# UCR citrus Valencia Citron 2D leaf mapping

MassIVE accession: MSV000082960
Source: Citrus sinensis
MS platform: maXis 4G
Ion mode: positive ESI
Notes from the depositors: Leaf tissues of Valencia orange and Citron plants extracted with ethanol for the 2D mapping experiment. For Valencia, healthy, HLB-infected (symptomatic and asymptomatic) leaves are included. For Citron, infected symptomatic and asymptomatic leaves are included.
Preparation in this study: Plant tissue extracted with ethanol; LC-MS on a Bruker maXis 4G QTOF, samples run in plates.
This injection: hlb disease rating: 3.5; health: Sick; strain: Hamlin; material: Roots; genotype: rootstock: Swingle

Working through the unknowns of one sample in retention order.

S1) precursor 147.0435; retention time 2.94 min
119.049 / 15 C8H7O+ (CO lost); 128.982 / 5; 129.043 / 4; 147.043 / 100 precursor
ID: Best ion formula, uncertain: C9H7O2+. Estimated probability 0.86.

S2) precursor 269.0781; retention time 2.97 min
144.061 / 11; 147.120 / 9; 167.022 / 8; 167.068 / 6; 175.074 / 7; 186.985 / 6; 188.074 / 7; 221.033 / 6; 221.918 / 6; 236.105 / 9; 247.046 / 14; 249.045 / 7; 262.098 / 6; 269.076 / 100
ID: Best ion formula, uncertain: C14H14NaO4+. This ion alone may not settle the call.

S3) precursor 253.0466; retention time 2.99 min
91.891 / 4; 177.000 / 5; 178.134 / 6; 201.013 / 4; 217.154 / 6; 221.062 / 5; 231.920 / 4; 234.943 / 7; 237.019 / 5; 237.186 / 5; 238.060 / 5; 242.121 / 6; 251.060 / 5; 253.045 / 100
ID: Best ion formula, uncertain: C13H10NaO4+. This ion alone may not settle the call.

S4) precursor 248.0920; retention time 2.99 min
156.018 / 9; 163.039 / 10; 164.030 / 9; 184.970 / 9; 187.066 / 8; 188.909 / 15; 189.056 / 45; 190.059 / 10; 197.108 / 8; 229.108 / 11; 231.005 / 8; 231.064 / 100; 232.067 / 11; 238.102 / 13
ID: Best ion formula, uncertain: C13H14NO4+.

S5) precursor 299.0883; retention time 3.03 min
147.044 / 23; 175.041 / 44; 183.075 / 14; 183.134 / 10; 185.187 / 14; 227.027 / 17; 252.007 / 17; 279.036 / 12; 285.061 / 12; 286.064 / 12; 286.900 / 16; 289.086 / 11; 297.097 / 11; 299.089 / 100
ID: Best ion formula, uncertain: C15H16NaO5+. This scan alone may not settle the call.

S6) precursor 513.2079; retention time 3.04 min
95.047 / 3; 133.098 / 3; 159.112 / 4; 191.032 / 3; 201.165 / 8; 203.066 / 4 C10H12NaO3+; 203.178 / 7; 399.179 / 18; 400.180 / 3; 417.186 / 6; 451.214 / 4; 469.216 / 17 C25H34NaO7+ (CO2 lost); 495.203 / 12; 513.211 / 100
ID: Best ion formula, uncertain: C26H34NaO9+. This scan alone may not settle the call. Estimated probability 0.75.

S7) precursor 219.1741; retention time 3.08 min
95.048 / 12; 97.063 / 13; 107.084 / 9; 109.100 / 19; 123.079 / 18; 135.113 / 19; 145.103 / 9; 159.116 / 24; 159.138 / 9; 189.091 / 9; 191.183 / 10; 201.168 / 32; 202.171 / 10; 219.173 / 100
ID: The ion is C15H23O+.

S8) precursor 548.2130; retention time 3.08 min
105.033 / 20 C7H5O+; 224.107 / 100 C15H14NO+; 225.111 / 24; 242.116 / 50 C15H16NO2+; 243.121 / 10; 548.214 / 7 precursor
ID: Best ion formula, uncertain: C27H34NO11+. This scan alone may not settle the call. Estimated probability 0.81.

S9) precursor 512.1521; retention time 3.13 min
174.056 / 4; 224.107 / 4 C15H14NO+; 242.116 / 6 C15H16NO2+; 244.101 / 8 C7H18NO8+; 264.102 / 10 C17H14NO2+; 281.076 / 5 C15H14NaO4+; 289.054 / 11; 316.085 / 4; 426.155 / 10 C23H24NO7+ (CH3NaO3 lost); 468.163 / 28 C23H27NNaO8+ (CO2 lost); 469.164 / 4; 502.145 / 4; 510.172 / 4; 512.154 / 100 precursor
ID: Likely formula C24H27NO10 ([M+Na]+, ion C24H27NNaO10+). This scan alone may not settle the call. Estimated probability 0.77.

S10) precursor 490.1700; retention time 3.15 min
105.033 / 32 C7H5O+; 145.049 / 5 C6H9O4+; 224.106 / 100 C15H14NO+; 225.110 / 15; 242.118 / 59 C15H16NO2+; 243.123 / 9
ID: Likely formula C24H27NO10 ([M+H]+, ion C24H28NO10+). Estimated probability 0.75.
Ranked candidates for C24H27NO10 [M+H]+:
  O=C(O)CC(=O)OCC1OC(OC(CNC(=O)c2ccccc2)c2ccccc2)C(O)C(O)C1O (in silico), p=0.19
  none of these, p=0.81

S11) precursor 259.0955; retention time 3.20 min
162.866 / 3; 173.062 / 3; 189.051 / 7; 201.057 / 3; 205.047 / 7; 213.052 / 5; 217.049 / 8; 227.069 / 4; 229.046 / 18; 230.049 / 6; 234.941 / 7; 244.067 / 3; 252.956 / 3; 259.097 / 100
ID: [M+H]+ of C15H14O4; a weak lead is Xanthoxyletin, COc1c2c(cc3oc(=O)ccc13)OC(C)(C)C=C2 or something close to it.

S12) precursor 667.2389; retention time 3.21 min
449.235 / 6; 467.243 / 6; 509.246 / 13 C28H38NaO7+ (C2H6O6S lost); 510.257 / 5; 527.263 / 29; 541.278 / 9 C29H42NaO8+ (CH2O5S lost); 543.289 / 6 C29H44NaO8+ (CO5S lost); 545.273 / 17 C28H42NaO9+ (C2H2O4S lost); 559.290 / 9 C29H44NaO9+ (CO4S lost); 560.299 / 5; 569.272 / 100 C30H42NaO9+ (H2O4S lost); 570.276 / 28; 587.283 / 83 C30H44NaO10+ (SO3 lost); 588.283 / 27
ID: Best ion formula, uncertain: C30H44NaO13S+. This ion alone may not settle the call. Estimated probability 0.59.

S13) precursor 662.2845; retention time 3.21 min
337.104 / 36; 399.250 / 32 C25H35O4+; 409.238 / 34; 427.250 / 51; 428.249 / 40 C18H38NO10+; 445.258 / 100; 463.269 / 34; 505.279 / 87; 527.264 / 54; 565.291 / 46; 566.301 / 37; 569.273 / 50 C29H45O9S+ (CH3NO4 lost); 582.326 / 41 C30H48NO10+ (SO3 lost); 587.280 / 76
ID: Best ion formula, uncertain: C30H48NO13S+. This scan alone may not settle the call. Estimated probability 0.79.

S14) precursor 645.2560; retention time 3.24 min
175.116 / 21 C9H19OS+; 185.116 / 20 C10H17O3+; 214.091 / 23; 321.222 / 17; 363.232 / 30; 399.247 / 35 C25H35O4+; 403.256 / 17; 409.238 / 36; 427.245 / 58 C26H35O5+; 428.252 / 26; 445.258 / 100; 446.268 / 25; 505.279 / 70; 506.292 / 32
ID: Likely formula C30H44O13S ([M+H]+, ion C30H45O13S+). This scan alone may not settle the call. Estimated probability 0.75.

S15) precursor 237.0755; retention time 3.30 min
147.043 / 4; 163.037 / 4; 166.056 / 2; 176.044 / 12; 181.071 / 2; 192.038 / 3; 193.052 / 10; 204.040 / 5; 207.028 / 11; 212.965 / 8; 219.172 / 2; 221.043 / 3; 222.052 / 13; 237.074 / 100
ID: The ion is C12H13O5+.

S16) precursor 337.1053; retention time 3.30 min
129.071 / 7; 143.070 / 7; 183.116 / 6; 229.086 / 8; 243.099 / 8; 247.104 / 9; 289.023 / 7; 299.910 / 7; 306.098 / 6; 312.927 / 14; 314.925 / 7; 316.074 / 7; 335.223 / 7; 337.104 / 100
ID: Best ion formula, uncertain: C20H17O5+. This scan alone may not settle the call.

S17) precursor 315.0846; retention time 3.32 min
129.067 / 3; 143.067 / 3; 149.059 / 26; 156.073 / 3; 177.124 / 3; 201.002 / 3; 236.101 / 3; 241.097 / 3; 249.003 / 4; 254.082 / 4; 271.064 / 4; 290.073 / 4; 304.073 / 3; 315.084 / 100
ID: Best ion formula, uncertain: C15H16NaO6+. This scan alone may not settle the call.

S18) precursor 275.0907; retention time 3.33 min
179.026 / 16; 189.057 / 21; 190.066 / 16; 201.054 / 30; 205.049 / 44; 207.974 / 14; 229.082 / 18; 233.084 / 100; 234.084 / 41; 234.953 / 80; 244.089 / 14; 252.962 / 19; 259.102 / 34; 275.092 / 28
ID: Best ion formula, uncertain: C15H15O5+. Much of the strong signal is not assigned to this ion.

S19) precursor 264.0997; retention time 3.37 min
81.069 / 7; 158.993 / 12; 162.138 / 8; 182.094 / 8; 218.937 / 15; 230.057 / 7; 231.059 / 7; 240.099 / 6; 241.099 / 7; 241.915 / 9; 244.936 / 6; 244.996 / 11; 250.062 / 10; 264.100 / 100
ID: The ion is C15H15NNaO2+. This ion alone may not settle the call.

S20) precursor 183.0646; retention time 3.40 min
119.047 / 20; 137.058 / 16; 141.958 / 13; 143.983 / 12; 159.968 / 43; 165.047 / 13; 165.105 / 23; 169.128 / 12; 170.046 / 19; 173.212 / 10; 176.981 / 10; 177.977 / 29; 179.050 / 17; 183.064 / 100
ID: Best ion formula, uncertain: C9H11O4+. Much of the strong signal is not assigned to this ion.

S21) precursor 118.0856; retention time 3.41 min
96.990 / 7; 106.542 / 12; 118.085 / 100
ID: Best ion formula, uncertain: C5H12NO2+. This scan alone may not settle the call.

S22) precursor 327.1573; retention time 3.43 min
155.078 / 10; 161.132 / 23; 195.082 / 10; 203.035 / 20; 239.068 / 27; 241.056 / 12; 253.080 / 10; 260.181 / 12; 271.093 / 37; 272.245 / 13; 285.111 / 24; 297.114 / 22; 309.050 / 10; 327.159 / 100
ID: Best ion formula, uncertain: C20H23O4+. This scan alone may not settle the call.

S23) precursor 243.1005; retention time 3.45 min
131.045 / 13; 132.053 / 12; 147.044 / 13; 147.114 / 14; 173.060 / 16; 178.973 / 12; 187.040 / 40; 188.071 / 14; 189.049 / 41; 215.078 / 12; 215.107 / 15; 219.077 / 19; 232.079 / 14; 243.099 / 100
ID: Best ion formula, uncertain: C15H15O3+. Much of the strong signal is not assigned to this ion.

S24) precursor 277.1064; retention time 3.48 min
201.052 / 15 C12H9O3+ (C3H8O2 lost); 203.036 / 8; 213.051 / 9; 216.944 / 6; 227.068 / 23 C14H11O3+ (CH6O2 lost); 229.048 / 53 C13H9O4+ (C2H8O lost); 234.953 / 33; 244.065 / 8; 252.961 / 16; 257.966 / 17; 259.095 / 100 C15H15O4+ (H2O lost); 260.104 / 18; 267.924 / 6; 277.105 / 39 precursor
ID: Likely formula C15H16O5 ([M+H]+, ion C15H17O5+). This scan alone may not settle the call. Estimated probability 0.78.
Ranked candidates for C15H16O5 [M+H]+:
  Ascochitine, CCC(C)c1occ2c(O)c(C(=O)O)c(=O)cc-2c1C, p=0.08
  COc1c2c(cc3ccc(=O)oc13)CC(O)C(C)(C)O2, p=0.08
  none of these, p=0.84

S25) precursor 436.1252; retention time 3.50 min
91.039 / 4 C3H7O3+; 190.088 / 6; 204.062 / 5; 212.065 / 5; 256.066 / 4 C7H14NO9+ (C13H8O lost); 259.091 / 5; 274.071 / 100 C14H12NO5+ (C6H10O5 lost); 275.077 / 13; 303.091 / 6; 369.155 / 8; 387.669 / 5; 421.762 / 4; 436.123 / 42 precursor
ID: Likely formula C20H21NO10 ([M+H]+, ion C20H22NO10+). This scan alone may not settle the call. Estimated probability 0.85.

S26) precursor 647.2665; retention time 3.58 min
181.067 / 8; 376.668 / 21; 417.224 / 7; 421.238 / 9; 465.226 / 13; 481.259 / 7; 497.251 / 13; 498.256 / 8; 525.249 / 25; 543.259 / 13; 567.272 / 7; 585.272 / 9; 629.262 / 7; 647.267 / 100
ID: Best ion formula, uncertain: C31H44NaO13+. This scan alone may not settle the call.

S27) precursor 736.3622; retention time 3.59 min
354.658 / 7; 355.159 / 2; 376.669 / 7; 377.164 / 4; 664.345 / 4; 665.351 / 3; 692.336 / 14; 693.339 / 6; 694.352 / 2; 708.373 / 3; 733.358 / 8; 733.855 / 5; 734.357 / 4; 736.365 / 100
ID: The ion is C35H51N7NaO9+. This scan alone may not settle the call.

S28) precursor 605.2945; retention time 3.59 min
133.062 / 26 C7H10NaO+; 199.113 / 13; 242.165 / 15; 288.084 / 12; 312.121 / 100; 315.083 / 60; 323.198 / 30; 337.218 / 21; 349.137 / 13; 376.678 / 24; 383.220 / 19; 443.239 / 92 C24H36NaO6+ (C6H10O5 lost); 444.246 / 41; 605.298 / 36
ID: Best ion formula, uncertain: C30H46NaO11+. This scan alone may not settle the call. Estimated probability 0.72.

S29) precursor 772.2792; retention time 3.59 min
105.032 / 18 C7H5O+; 175.041 / 7; 207.067 / 19; 208.067 / 7; 224.107 / 100 C15H14NO+; 242.086 / 6 C7H16NO8+; 242.116 / 55 C15H16NO2+; 243.119 / 12; 354.652 / 7; 355.151 / 8 C21H23O5+; 376.666 / 14; 377.671 / 8; 708.311 / 10; 769.308 / 6
ID: Best ion formula, uncertain: C38H46NO16+. Estimated probability 0.61.
